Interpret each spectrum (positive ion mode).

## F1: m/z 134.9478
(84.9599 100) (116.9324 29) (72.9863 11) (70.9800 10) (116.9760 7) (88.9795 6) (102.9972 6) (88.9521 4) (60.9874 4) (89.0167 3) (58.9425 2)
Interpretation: Likely inorganic or metal-containing ion. RT = 22.6 min

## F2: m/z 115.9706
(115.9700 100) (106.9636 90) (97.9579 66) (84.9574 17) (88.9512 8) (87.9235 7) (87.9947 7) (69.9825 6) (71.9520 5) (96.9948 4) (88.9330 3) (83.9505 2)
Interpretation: Likely inorganic or metal-containing ion. RT = 23.5 min

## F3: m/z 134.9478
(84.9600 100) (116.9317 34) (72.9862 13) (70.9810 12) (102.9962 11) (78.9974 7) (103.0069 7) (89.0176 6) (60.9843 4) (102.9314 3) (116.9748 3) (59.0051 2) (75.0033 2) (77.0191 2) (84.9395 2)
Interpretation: Likely inorganic or metal-containing ion. RT = 20.5 min

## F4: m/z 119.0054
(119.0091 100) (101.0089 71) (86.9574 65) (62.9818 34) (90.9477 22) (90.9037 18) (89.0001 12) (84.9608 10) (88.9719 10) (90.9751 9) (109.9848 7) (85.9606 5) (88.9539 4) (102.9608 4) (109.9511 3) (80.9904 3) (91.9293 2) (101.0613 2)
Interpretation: Likely inorganic or metal-containing ion. RT = 18.5 min

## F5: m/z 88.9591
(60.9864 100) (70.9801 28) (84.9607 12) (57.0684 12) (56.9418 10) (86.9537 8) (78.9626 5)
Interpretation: Likely inorganic or metal-containing ion. RT = 22.1 min

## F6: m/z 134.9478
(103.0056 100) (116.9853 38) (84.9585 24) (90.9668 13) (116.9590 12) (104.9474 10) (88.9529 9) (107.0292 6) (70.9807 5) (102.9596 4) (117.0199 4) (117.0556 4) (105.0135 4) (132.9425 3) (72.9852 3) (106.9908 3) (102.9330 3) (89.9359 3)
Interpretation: Likely inorganic or metal-containing ion. RT = 18.3 min

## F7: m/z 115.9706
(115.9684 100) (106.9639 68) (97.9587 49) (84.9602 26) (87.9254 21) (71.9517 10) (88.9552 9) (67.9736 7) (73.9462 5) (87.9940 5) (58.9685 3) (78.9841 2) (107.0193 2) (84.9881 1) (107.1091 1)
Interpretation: Likely inorganic or metal-containing ion. RT = 21.1 min

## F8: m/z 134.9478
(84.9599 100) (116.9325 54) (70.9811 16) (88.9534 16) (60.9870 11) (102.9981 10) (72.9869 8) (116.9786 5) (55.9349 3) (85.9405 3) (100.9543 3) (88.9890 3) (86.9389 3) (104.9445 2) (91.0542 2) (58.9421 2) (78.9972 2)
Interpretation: Likely inorganic or metal-containing ion. RT = 24.1 min

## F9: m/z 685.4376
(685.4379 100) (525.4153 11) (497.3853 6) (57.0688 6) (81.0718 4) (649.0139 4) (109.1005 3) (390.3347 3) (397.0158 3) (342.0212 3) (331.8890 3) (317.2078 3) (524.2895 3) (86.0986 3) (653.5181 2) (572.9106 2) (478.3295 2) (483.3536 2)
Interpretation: Unassigned. RT = 17.9 min

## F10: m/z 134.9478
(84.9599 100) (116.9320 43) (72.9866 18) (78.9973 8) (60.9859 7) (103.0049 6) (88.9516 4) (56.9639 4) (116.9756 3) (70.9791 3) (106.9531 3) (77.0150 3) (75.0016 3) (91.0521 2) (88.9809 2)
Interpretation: Likely inorganic or metal-containing ion. RT = 22.1 min

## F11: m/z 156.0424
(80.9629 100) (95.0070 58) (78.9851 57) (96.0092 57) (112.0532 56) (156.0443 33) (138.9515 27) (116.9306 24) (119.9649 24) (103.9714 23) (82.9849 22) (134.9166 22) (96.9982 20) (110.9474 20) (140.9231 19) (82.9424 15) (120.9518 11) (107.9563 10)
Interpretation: Neutral losses: CO2 to 112.0532. RT = 19.6 min

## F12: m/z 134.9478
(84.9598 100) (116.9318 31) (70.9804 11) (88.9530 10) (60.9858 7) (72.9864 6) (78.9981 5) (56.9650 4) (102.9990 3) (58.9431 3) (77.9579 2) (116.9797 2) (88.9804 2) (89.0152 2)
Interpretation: Likely inorganic or metal-containing ion. RT = 23.6 min

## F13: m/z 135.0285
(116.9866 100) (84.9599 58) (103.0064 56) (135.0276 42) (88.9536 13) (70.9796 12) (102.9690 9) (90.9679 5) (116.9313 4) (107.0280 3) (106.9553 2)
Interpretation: Likely inorganic or metal-containing ion. RT = 18.9 min

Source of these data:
MS platform: 6545 Q-TOF LC/MS
Run type: blank
Dataset: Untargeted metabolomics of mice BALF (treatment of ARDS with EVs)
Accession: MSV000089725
